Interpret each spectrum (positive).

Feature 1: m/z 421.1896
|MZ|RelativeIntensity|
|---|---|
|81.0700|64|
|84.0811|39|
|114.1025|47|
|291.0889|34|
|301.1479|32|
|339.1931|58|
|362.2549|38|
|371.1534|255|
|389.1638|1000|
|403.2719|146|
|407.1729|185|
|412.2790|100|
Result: Neutral losses: CH4O to 389.1638. Fragments with one fitting formula: 81.0700 C6H9+. Formula: undetermined. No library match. The spectrum may be mixed. Observed at 11.7 min. Energy setting: 32.

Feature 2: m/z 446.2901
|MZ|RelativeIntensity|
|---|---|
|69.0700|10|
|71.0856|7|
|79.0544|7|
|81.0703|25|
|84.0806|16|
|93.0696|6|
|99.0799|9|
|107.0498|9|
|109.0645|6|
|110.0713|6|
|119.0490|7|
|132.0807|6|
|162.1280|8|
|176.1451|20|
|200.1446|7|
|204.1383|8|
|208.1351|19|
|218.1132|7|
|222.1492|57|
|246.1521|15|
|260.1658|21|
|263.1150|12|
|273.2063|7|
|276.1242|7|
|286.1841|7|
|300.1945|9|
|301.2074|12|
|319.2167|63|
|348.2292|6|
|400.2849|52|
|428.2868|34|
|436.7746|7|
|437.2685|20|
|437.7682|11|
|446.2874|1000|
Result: Neutral losses: CH2O2 to 400.2849. Fragments with one fitting formula: 162.1280 C11H16N+, 132.0807 C9H10N+, 110.0713 C5H8N3+, 107.0498 C7H7O+, 93.0696 C7H9+, 84.0806 C5H10N+, 81.0703 C6H9+, 79.0544 C6H7+, 71.0856 C5H11+, 69.0700 C5H9+. Commonly read as 84.0806 (lysine or pipecolate immonium), though other structures fit. Formula: undetermined. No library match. The spectrum may be mixed. Observed at 11.7 min. Energy setting: 32.

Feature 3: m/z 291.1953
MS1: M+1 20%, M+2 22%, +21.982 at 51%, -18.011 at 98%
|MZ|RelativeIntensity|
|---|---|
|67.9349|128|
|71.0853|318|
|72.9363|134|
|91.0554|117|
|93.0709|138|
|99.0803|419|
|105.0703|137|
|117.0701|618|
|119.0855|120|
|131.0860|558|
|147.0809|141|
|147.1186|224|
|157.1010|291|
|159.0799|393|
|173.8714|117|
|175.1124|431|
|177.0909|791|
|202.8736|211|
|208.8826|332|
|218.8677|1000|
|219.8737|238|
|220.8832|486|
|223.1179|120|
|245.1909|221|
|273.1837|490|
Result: Composition C18H27O3+; not identified further. Observed at 11.6 min. Energy setting: 32.
Peak assignments: 245.1909: C17H25O+ loss of CH2O2; 177.0909: C11H13O2+; 175.1124: C12H15O+; 159.0799: C11H11O+; 157.1010: C12H13+; 147.0809: C10H11O+; 131.0860: C10H11+; 119.0855: C9H11+; 117.0701: C9H9+; 105.0703: C8H9+; 99.0803: C6H11O+; 93.0709: C7H9+; 71.0853: C5H11+

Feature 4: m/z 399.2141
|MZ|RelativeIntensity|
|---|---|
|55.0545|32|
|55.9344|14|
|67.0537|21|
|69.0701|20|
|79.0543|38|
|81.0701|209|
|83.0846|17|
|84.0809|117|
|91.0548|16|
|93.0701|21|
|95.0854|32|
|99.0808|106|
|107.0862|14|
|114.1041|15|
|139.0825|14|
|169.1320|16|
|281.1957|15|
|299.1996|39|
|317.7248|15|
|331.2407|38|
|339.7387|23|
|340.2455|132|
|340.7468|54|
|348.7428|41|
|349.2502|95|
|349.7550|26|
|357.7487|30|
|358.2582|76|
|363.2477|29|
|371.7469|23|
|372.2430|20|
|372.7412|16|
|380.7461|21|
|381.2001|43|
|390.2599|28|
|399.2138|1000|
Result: Fragments with one fitting formula: 107.0862 C8H11+, 99.0808 C6H11O+, 95.0854 C7H11+, 93.0701 C7H9+, 91.0548 C7H7+, 84.0809 C5H10N+, 81.0701 C6H9+, 79.0543 C6H7+, 69.0701 C5H9+, 55.0545 C4H7+. Commonly read as 84.0809 (lysine or pipecolate immonium), though other structures fit. Formula: undetermined. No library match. The spectrum may be mixed. Observed at 11.7 min. Energy setting: 32.

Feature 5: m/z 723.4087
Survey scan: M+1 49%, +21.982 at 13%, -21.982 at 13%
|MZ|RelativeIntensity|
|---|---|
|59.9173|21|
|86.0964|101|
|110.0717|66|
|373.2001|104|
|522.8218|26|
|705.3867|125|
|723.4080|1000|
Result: Fragments with one fitting formula: 110.0717 C5H8N3+, 86.0964 C5H12N+. Commonly read as 110.0717 (histidine immonium), 86.0964 (leucine or isoleucine immonium), though other structures fit. Formula: undetermined. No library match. Observed at 11.7 min. Energy setting: 32.

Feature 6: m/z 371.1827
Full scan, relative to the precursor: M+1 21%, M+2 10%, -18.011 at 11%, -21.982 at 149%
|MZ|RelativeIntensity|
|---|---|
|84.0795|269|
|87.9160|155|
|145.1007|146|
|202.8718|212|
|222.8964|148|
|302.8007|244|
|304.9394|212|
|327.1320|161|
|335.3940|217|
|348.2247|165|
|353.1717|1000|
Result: Neutral losses: H2O to 353.1717. Fragments with one fitting formula: 145.1007 C11H13+. Formula: undetermined. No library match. Observed at 11.7 min. Energy setting: 32.

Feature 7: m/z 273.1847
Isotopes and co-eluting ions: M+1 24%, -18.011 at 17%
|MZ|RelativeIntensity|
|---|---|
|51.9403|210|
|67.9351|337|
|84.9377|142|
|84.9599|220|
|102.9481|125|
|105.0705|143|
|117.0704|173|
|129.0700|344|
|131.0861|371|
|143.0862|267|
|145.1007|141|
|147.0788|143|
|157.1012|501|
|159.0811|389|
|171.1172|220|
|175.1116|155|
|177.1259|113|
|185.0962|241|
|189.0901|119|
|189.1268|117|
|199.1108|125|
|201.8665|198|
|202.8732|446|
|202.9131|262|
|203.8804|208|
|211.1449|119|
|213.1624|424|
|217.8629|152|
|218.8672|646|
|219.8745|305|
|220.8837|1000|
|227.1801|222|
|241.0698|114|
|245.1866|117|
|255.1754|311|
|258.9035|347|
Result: Neutral losses: H2O to 255.1754, CH2O2 to 227.1801. Fragments with one fitting formula: 171.1172 C13H15+, 157.1012 C12H13+, 143.0862 C11H11+, 131.0861 C10H11+, 129.0700 C10H9+, 117.0704 C9H9+, 105.0705 C8H9+. Formula: undetermined. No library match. Observed at 11.6 min. Energy setting: 32.

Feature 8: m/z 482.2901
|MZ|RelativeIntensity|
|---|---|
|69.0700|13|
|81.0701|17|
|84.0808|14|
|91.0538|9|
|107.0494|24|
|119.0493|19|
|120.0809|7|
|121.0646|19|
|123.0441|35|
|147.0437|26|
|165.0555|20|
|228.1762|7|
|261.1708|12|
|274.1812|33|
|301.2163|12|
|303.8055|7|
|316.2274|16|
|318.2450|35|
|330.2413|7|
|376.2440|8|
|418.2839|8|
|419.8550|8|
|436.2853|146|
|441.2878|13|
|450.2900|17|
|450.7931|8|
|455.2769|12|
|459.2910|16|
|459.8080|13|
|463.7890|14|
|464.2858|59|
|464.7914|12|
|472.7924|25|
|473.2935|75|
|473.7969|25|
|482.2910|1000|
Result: Composition C29H40NO5+; not identified further. This scan alone may not settle the call. The spectrum may be mixed. Observed at 11.7 min. Energy setting: 32.
Peak assignments: 482.2910: C29H40NO5+ precursor; 436.2853: C28H38NO3+ loss of CH2O2; 316.2274: C20H30NO2+; 301.2163: C20H29O2+; 274.1812: C17H24NO2+; 261.1708: C13H25O5+; 165.0555: C9H9O3+; 147.0437: C9H7O2+; 123.0441: C7H7O2+; 121.0646: C8H9O+; 120.0809: C8H10N+; 119.0493: C8H7O+; 107.0494: C7H7O+; 91.0538: C7H7+; 84.0808: C5H10N+; 81.0701: C6H9+; 69.0700: C5H9+
Chance of each structure for C29H39NO5 [M+H]+: norzoanthamine, CC1=CC(=O)C2CC(=O)C3C(C)(CC45OC(=O)CC3(C)C4(C)CCC34CC(C)CC(CN35)O4)C2C1: 0.12; none of these: 0.88

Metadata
Organism: Homo sapiens
Mass spectrometer: Thermo Q Exactive HF-X Orbitrap
Study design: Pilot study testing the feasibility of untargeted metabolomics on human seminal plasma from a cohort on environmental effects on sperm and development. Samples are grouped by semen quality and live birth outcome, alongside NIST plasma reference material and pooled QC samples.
Material: seminal plasma
Clinical group: low semen quality
Birth outcome: Not-live birth
Sample: chromatography: Reversed phase; Acquity UPLC HSS T3 C18 (100 x 2.1mm, 1.8um); seminal quality: LSQ
Data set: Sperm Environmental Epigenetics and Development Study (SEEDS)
